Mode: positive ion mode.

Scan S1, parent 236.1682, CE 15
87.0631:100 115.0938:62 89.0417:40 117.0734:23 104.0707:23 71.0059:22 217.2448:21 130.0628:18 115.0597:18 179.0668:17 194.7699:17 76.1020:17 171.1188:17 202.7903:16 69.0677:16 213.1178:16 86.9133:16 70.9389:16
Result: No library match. No formula scored well. RT = 357 s

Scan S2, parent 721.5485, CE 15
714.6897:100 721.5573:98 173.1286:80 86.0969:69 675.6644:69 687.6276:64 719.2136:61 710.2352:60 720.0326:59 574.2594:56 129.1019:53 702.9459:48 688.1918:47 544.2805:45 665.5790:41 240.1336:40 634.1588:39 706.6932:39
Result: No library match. No formula scored well. The spectrum may be mixed. RT = 352 s

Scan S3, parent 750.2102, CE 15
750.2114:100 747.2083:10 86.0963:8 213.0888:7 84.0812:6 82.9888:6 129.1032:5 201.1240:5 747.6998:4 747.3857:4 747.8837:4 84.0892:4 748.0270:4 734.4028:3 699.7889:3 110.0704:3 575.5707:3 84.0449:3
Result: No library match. No formula scored well. The spectrum may be mixed. RT = 353 s

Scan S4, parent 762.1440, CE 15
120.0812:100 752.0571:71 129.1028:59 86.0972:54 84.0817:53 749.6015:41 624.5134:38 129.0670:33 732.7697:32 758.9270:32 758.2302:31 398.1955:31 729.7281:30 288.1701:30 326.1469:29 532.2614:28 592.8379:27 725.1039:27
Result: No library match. No formula scored well. The spectrum may be mixed. RT = 361 s

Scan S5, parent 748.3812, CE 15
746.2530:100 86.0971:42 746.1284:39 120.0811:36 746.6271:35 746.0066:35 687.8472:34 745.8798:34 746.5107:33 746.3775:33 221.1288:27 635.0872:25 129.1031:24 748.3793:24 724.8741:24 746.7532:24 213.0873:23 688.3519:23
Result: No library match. No formula scored well. The spectrum may be mixed. RT = 362 s

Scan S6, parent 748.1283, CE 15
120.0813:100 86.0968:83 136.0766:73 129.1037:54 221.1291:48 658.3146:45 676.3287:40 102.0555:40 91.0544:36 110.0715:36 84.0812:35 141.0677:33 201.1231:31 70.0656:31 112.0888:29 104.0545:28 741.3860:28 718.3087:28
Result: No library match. No formula scored well. The spectrum may be mixed. RT = 359 s

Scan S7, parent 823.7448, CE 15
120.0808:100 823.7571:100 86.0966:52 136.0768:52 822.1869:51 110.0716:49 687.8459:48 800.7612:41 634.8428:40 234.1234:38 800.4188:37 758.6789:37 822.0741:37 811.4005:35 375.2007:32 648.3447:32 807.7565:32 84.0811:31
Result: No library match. No formula scored well. The spectrum may be mixed. RT = 363 s

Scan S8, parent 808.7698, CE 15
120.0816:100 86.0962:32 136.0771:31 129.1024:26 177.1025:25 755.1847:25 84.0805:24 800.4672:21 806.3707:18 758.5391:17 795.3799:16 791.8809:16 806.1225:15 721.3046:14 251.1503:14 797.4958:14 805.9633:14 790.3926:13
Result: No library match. No formula scored well. The spectrum may be mixed. RT = 364 s

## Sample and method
Acquired on: Waters SYNAPT G2-S
